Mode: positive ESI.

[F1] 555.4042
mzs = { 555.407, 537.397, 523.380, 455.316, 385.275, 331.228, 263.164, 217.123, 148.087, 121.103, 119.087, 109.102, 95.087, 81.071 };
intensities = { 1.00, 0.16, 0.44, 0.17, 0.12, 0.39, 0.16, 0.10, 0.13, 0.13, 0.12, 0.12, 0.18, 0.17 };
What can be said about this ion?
By mass alone: 109.102 C8H13+, 95.087 C7H11+, 81.071 C6H9+. RT 6.9 min.

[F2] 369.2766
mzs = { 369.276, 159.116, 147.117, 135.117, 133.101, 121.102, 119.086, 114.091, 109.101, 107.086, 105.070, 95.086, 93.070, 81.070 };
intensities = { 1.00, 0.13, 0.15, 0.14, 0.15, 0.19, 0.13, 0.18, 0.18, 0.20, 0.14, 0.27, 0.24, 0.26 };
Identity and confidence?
By mass alone: 93.070 C7H9+, 81.070 C6H9+. RT 6.9 min.

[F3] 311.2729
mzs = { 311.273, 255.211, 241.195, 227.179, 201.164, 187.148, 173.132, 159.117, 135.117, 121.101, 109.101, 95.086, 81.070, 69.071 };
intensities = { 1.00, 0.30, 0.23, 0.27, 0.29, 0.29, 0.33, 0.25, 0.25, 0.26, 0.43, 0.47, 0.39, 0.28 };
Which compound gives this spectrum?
By mass alone: 81.070 C6H9+, 69.071 C5H9+. RT 6.9 min.

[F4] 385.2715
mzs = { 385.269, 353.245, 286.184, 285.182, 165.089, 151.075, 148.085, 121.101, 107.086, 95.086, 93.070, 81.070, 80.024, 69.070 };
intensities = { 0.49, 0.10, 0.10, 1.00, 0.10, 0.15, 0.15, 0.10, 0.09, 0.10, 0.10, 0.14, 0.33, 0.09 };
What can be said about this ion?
By mass alone: 95.086 C7H11+, 81.070 C6H9+, 69.070 C5H9+. RT 6.9 min.

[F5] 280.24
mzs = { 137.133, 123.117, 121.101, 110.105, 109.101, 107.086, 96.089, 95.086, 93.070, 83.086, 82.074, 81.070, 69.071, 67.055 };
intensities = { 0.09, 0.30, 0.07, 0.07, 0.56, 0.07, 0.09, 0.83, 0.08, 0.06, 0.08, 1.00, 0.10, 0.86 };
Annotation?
By mass alone: 93.070 C7H9+, 83.086 C6H11+, 81.070 C6H9+, 69.071 C5H9+, 67.055 C5H7+. RT 6.9 min.

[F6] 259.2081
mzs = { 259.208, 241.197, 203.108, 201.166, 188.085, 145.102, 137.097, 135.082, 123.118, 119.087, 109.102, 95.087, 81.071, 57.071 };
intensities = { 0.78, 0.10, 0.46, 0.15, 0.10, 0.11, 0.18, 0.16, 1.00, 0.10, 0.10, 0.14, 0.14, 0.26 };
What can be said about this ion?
By mass alone: 109.102 C8H13+, 95.087 C7H11+, 81.071 C6H9+, 57.071 C4H9+. RT 6.9 min.

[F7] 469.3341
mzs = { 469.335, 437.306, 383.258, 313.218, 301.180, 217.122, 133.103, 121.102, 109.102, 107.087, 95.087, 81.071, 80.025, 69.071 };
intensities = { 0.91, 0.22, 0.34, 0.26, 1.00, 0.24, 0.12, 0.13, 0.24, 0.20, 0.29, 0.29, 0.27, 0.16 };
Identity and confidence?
By mass alone: 109.102 C8H13+, 107.087 C8H11+, 95.087 C7H11+, 81.071 C6H9+, 69.071 C5H9+. RT 6.9 min.

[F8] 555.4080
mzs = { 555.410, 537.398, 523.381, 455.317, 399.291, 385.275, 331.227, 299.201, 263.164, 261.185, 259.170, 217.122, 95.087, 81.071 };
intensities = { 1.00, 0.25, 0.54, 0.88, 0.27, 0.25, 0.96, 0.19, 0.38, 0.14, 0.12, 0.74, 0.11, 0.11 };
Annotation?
By mass alone: 95.087 C7H11+, 81.071 C6H9+. RT 6.9 min.

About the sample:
Organism: Euphorbiaceae
Instrument: Q-Exactive Plus
Preparation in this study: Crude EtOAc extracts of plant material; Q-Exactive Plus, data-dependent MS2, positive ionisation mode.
Material: plant crude extract
Method: Q-Exactive Plus, ddMS2, positive mode
Extract: ethyl acetate
Setting: New Caledonia
Study: New Caledonian Euphorbiaceae part1
Repository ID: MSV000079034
